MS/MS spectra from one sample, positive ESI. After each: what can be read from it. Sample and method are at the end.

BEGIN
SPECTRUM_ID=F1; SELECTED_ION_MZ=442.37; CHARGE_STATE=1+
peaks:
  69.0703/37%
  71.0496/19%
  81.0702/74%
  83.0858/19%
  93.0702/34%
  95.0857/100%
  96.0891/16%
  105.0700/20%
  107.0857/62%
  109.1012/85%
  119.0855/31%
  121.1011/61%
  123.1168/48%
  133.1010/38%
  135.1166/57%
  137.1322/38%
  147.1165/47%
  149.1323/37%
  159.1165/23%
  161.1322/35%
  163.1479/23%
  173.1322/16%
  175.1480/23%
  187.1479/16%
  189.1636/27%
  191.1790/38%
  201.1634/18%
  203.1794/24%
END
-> Small ions: 123.1168 C9H15+, 109.1012 C8H13+, 107.0857 C8H11+, 95.0857 C7H11+, 81.0702 C6H9+. No formula scored well. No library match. Observed at 429 s.

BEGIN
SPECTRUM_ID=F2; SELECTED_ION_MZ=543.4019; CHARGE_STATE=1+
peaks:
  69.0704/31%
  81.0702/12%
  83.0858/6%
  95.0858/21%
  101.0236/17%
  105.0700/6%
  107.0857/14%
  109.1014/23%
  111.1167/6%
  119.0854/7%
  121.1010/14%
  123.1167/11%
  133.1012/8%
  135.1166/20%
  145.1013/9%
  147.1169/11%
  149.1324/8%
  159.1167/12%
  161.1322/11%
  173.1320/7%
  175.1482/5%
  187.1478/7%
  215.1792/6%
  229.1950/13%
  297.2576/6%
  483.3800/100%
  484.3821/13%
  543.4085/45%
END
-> Small ions: 109.1014 C8H13+, 107.0857 C8H11+, 101.0236 C4H5O3+, 95.0858 C7H11+, 69.0704 C5H9+. No formula scored well. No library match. Observed at 429 s.

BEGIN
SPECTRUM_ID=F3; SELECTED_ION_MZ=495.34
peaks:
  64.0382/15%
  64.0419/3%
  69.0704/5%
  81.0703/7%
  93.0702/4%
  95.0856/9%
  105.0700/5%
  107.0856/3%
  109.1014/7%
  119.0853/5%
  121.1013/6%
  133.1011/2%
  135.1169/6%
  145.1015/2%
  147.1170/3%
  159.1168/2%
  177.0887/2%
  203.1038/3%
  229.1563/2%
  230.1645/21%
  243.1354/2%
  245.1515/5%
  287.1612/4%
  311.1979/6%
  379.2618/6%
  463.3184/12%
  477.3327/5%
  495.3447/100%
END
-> Small ions: 109.1014 C8H13+, 105.0700 C8H9+, 95.0856 C7H11+, 81.0703 C6H9+, 69.0704 C5H9+. No formula scored well. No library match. Observed at 430 s.

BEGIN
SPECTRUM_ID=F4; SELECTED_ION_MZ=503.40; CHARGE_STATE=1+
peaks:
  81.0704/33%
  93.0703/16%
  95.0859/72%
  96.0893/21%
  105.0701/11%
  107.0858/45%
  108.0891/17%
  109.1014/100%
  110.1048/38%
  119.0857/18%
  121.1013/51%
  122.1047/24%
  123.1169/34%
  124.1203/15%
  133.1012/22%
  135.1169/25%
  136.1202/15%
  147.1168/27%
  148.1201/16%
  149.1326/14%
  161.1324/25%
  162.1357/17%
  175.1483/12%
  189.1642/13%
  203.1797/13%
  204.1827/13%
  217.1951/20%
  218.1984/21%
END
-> Ion formula probably C32H53O4+. What was isolated is the M+2 isotope of that ion. Observed at 436 s.

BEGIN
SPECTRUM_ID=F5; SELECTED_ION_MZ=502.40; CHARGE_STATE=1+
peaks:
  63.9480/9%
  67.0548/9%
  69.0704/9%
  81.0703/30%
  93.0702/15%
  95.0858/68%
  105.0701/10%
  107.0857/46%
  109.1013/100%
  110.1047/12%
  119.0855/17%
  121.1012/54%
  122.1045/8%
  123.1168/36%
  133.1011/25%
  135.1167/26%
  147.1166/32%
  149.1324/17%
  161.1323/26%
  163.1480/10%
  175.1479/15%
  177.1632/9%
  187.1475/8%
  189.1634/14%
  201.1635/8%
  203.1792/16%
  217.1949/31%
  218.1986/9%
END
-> Ion formula probably C32H53O4+. What was isolated is the M+1 isotope of that ion. Observed at 438 s.

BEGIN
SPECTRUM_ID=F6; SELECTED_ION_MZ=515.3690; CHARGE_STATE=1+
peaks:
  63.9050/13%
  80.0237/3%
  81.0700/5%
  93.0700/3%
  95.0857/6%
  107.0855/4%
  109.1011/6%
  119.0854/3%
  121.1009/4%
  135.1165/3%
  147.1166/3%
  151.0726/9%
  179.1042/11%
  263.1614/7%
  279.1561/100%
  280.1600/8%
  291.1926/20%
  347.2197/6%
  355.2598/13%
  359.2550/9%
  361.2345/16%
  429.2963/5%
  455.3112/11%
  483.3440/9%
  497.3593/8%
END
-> Small ions: 109.1011 C8H13+, 95.0857 C7H11+, 81.0700 C6H9+. No formula scored well. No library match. Observed at 455 s.

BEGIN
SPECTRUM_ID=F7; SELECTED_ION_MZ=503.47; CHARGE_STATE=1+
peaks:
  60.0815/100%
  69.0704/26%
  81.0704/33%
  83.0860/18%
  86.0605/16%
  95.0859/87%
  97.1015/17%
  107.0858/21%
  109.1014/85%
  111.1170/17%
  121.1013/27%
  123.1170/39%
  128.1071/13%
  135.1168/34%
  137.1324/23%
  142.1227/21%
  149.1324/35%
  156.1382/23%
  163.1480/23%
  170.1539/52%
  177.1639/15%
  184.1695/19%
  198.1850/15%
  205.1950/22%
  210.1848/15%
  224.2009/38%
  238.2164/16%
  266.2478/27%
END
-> Small ions: 149.1324 C11H17+, 123.1170 C9H15+, 109.1014 C8H13+, 95.0859 C7H11+, 60.0815 C3H10N+. No formula scored well. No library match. Observed at 489 s.

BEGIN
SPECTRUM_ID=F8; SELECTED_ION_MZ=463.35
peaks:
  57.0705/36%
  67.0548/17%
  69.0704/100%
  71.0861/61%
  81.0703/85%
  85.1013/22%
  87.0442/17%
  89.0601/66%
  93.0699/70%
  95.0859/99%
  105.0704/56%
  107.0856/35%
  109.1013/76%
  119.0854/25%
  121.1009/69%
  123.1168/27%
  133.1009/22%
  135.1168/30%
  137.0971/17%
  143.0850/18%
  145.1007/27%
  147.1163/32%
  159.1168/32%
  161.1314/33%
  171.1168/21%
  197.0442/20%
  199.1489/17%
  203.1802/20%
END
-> Small ions: 109.1013 C8H13+, 95.0859 C7H11+, 93.0699 C7H9+, 81.0703 C6H9+, 69.0704 C5H9+. No formula scored well. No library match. Observed at 495 s.

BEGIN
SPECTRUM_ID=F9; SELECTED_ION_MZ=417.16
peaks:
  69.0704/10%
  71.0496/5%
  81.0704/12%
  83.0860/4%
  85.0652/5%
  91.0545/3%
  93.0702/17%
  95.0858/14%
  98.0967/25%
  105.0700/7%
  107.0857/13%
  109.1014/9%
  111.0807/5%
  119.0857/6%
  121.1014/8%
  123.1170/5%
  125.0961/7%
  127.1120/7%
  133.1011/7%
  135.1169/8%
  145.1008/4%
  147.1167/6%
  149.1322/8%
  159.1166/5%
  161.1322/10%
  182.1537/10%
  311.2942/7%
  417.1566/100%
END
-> Small ions: 107.0857 C8H11+, 98.0967 C6H12N+, 95.0858 C7H11+, 93.0702 C7H9+, 81.0704 C6H9+. No formula scored well. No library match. Observed at 507 s.

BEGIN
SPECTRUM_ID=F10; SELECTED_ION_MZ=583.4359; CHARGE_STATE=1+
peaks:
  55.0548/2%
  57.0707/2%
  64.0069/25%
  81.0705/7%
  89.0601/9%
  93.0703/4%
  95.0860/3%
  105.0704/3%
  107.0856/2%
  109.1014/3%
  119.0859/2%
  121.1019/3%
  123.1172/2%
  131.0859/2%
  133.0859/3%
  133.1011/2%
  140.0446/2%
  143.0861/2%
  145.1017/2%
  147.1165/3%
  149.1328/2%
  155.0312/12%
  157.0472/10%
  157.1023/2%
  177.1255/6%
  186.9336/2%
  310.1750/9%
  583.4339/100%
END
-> Small ions: 109.1014 C8H13+, 95.0860 C7H11+, 93.0703 C7H9+, 89.0601 C4H9O2+, 81.0705 C6H9+. Commonly read as 89.0601 (polyethylene glycol unit), though other structures fit. No formula scored well. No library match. Observed at 519 s.

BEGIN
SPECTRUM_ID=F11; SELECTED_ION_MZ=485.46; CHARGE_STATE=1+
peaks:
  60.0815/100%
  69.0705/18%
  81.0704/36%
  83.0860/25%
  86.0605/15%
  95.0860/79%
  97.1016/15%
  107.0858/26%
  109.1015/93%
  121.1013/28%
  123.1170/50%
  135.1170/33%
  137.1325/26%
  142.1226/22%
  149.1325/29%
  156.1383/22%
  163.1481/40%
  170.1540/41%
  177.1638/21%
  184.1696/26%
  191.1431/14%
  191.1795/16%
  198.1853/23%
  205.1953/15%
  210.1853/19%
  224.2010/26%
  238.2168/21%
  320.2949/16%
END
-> Small ions: 163.1481 C12H19+, 123.1170 C9H15+, 109.1015 C8H13+, 95.0860 C7H11+, 60.0815 C3H10N+. No formula scored well. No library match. Observed at 525 s.

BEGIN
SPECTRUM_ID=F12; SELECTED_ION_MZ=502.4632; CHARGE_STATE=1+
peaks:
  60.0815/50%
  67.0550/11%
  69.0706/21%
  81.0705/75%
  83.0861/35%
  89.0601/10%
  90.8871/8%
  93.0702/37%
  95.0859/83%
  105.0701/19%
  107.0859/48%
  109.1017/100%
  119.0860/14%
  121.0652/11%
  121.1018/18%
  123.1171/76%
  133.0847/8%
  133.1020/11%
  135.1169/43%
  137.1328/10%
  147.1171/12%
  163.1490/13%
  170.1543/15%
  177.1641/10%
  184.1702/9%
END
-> Small ions: 123.1171 C9H15+, 109.1017 C8H13+, 95.0859 C7H11+, 81.0705 C6H9+, 60.0815 C3H10N+. No formula scored well. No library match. Observed at 526 s.

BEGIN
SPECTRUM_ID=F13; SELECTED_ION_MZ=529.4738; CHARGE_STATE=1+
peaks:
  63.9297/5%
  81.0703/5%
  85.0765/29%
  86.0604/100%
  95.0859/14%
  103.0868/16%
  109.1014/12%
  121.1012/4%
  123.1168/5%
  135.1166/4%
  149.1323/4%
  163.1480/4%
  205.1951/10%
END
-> Small ions: 109.1014 C8H13+, 103.0868 C4H11N2O+, 95.0859 C7H11+, 86.0604 C4H8NO+, 85.0765 C4H9N2+. No formula scored well. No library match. Observed at 526 s.

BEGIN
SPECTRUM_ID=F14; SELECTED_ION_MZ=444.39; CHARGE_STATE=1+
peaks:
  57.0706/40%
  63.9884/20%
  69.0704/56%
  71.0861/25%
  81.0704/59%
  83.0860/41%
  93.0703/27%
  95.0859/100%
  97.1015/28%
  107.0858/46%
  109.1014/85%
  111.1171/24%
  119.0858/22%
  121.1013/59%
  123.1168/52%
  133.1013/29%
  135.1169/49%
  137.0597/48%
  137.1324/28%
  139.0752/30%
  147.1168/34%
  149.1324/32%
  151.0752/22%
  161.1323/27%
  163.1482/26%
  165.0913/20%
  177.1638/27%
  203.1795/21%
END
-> Ion formula probably C30H51O2+. What was isolated is the M+1 isotope of that ion. Observed at 527 s.

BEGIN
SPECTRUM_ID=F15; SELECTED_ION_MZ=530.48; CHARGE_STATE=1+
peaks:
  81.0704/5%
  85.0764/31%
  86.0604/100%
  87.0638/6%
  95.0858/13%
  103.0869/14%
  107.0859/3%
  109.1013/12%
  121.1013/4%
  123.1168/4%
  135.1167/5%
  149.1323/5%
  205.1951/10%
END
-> Small ions: 109.1013 C8H13+, 103.0869 C4H11N2O+, 95.0858 C7H11+, 86.0604 C4H8NO+, 85.0764 C4H9N2+. No formula scored well. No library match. Observed at 528 s.

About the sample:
Organism or sample type: Euphorbiaceae
MS platform: Q-Exactive Plus
Preparation in this study: Crude EtOAc extracts of plant material; Q-Exactive Plus, data-dependent MS2, positive ionisation mode.
Sample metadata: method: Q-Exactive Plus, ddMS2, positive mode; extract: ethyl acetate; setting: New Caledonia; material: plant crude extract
Dataset: New Caledonian Euphorbiaceae part1
Keywords: euphorbiaceae, new-caledonia
